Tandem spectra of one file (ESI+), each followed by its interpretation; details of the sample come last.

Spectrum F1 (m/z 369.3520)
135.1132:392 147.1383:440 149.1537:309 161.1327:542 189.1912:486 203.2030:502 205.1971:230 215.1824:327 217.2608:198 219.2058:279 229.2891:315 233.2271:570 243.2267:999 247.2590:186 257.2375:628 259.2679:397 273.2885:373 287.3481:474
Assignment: Ion formula probably C27H45+. A better scan would help confirm this. Some main peaks are unassigned, so the spectrum may be mixed. RT = 1769 s

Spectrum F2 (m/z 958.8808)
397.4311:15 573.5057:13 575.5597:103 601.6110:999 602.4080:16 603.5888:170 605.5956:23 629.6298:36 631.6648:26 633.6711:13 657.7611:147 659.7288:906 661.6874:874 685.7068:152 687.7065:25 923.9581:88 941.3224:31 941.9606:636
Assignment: Ion formula C61H116NO6+; adduct and structure open. A better scan would help confirm this. RT = 1770 s

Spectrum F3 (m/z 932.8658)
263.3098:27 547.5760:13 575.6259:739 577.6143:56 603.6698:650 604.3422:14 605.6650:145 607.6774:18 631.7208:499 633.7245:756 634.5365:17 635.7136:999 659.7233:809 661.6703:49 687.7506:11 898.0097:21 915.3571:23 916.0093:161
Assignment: Ion formula C59H114NO6+; adduct and structure open. A better scan would help confirm this. RT = 1772 s

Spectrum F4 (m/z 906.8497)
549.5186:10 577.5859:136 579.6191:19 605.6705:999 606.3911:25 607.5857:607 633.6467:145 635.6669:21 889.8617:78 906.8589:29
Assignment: Ion formula probably C57H112NO6+. A better scan would help confirm this. RT = 1775 s

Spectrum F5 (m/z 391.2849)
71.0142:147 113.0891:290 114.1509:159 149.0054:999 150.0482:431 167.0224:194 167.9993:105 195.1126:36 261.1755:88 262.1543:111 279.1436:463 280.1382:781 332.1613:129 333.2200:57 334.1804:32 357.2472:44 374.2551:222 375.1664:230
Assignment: Ion formula C24H39O4+; adduct and structure open. A better scan would help confirm this. Some main peaks are unassigned, so the spectrum may be mixed. RT = 1777 s

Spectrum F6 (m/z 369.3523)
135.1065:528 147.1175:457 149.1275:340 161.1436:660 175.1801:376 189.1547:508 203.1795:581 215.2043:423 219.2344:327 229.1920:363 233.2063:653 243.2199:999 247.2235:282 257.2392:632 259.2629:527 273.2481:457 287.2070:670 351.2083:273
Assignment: Ion formula C27H45+; adduct and structure open. A better scan would help confirm this. Some main peaks are unassigned, so the spectrum may be mixed. RT = 1779 s

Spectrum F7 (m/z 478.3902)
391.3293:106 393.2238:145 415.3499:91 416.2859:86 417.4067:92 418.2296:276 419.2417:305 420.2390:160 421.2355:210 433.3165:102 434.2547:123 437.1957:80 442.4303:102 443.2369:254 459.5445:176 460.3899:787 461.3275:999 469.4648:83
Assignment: Ion formula probably C29H52NO4+. RT = 1780 s

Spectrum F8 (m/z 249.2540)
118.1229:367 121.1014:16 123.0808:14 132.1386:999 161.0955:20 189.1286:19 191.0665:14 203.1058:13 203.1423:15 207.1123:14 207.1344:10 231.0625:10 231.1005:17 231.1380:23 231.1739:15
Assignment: Low-mass fragments fit 132.1386 C7H18NO+, 118.1229 C6H16NO+. RT = 1780 s

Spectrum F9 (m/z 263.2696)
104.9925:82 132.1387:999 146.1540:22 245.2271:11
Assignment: Ion formula probably C14H35N2O2+. RT = 1784 s.
Peaks:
132.1387: C7H18NO+

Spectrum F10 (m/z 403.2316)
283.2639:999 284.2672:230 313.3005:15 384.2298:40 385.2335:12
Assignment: Ion formula probably C20H35O8+. A better scan would help confirm this. RT = 1790 s

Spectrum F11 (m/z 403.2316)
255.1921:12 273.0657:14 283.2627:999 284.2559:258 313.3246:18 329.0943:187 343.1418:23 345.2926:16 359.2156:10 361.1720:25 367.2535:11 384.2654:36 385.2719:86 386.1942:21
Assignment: Ion formula probably C20H35O8+. A better scan would help confirm this. RT = 1790 s

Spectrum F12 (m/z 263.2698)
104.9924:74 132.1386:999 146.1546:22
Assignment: Ion formula probably C14H35N2O2+. RT = 1792 s.
Peaks:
132.1386: C7H18NO+

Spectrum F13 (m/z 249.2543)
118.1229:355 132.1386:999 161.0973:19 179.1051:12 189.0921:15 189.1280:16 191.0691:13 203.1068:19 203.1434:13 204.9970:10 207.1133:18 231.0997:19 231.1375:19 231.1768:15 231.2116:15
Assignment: Low-mass fragments fit 132.1386 C7H18NO+, 118.1229 C6H16NO+. RT = 1794 s

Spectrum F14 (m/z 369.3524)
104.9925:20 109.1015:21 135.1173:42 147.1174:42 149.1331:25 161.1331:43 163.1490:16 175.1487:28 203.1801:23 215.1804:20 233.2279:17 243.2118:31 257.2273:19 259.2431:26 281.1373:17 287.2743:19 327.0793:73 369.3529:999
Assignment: [M+H-H2O]+ of C27H46O; best candidate, uncertain: Cholesterol, CC(C)CCCC(C)C1CCC2C3CC=C4CC(O)CCC4(C)C3CCC12C. Likely class: Steroids and steroid derivatives. RT = 1801 s.
Candidates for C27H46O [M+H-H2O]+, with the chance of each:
Cholesterol, CC(C)CCCC(C)C1CCC2C3CC=C4CC(O)CCC4(C)C3CCC12C: 0.59
other: 0.41
Peaks:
369.3529: precursor
287.2743: C21H35+ (C6H10 lost)
259.2431: C19H31+
257.2273: C19H29+
243.2118: C18H27+
233.2279: C17H29+
215.1804: C16H23+
203.1801: C15H23+
175.1487: C13H19+
163.1490: C12H19+
161.1331: C12H17+
149.1331: C11H17+
147.1174: C11H15+
135.1173: C10H15+
109.1015: C8H13+

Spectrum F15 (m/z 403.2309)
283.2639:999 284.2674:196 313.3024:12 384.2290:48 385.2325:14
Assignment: Tentative formulas, best first: C24H35O3S+ (score 0.29, explains 53%). RT = 1801 s

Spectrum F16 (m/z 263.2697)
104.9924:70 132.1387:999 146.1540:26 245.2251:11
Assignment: Ion formula probably C14H35N2O2+. RT = 1806 s.
Peaks:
132.1387: C7H18NO+

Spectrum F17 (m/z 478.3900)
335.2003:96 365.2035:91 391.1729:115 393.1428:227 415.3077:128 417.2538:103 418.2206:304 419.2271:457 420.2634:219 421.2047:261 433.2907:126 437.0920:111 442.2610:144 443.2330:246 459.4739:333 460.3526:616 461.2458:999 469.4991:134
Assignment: Ion formula probably C29H52NO4+. A better scan would help confirm this. RT = 1810 s

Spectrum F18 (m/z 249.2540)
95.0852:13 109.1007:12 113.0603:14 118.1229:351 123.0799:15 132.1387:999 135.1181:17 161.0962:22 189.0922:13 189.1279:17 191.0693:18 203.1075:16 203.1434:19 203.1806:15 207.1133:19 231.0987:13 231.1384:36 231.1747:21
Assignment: Low-mass fragments fit 132.1387 C7H18NO+, 118.1229 C6H16NO+. RT = 1810 s

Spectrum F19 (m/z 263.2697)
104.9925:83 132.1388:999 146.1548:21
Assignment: Ion formula probably C14H35N2O2+. RT = 1814 s.
Peaks:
132.1388: C7H18NO+

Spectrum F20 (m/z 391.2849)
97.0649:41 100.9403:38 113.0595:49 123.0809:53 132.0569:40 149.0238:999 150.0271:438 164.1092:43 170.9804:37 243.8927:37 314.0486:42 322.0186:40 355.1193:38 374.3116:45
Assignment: Tentatively Diisooctyl phthalate, CC(C)CCCCCOC(=O)c1ccccc1C(=O)OCCCCCC(C)C or a related isomer (C24H38O4, [M+H]+). Likely class: Benzene and substituted derivatives. RT = 1827 s.
Candidates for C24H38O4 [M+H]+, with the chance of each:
Dioctyl Phthalate, CCCCCCCCOC(=O)c1ccccc1C(=O)OCCCCCCCC: 0.08
Di-n-2-propylpentylphthalate, CCCC(CCC)COC(=O)c1ccccc1C(=O)OCC(CCC)CCC: 0.07
Diisooctyl phthalate, CC(C)CCCCCOC(=O)c1ccccc1C(=O)OCCCCCC(C)C: 0.06
other: 0.79
Peaks:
149.0238: C8H5O3+
123.0809: C8H11O+
113.0595: C6H9O2+
97.0649: C6H9O+

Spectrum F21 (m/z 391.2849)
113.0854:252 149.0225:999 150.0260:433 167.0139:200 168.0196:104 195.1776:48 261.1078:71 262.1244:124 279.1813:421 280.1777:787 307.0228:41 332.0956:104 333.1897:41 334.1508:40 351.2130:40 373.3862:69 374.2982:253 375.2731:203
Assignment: Ion formula probably C24H39O4+. Some main peaks are unassigned, so the spectrum may be mixed. RT = 1828 s

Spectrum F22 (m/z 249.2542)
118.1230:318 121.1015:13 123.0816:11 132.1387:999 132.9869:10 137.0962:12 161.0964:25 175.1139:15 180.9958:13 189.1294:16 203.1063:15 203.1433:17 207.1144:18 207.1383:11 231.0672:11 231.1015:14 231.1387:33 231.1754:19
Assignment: Low-mass fragments fit 132.1387 C7H18NO+, 118.1230 C6H16NO+. RT = 1829 s

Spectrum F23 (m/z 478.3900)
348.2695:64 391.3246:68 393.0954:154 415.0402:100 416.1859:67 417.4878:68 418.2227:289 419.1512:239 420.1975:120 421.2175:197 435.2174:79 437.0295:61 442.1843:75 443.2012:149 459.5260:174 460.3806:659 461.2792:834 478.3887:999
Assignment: Ion formula probably C29H52NO4+. RT = 1831 s

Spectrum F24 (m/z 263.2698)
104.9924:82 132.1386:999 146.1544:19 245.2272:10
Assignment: Ion formula probably C14H35N2O2+. RT = 1834 s.
Peaks:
132.1386: C7H18NO+

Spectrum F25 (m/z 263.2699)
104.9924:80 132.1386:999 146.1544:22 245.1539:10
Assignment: Ion formula probably C14H35N2O2+. RT = 1843 s.
Peaks:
132.1386: C7H18NO+

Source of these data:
Source: Homo sapiens
Acquired on: LTQ Velos ETD
Clinical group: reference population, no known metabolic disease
Method: LC-MS/MS lipidomics positive mode
Material: blood plasma
Dataset: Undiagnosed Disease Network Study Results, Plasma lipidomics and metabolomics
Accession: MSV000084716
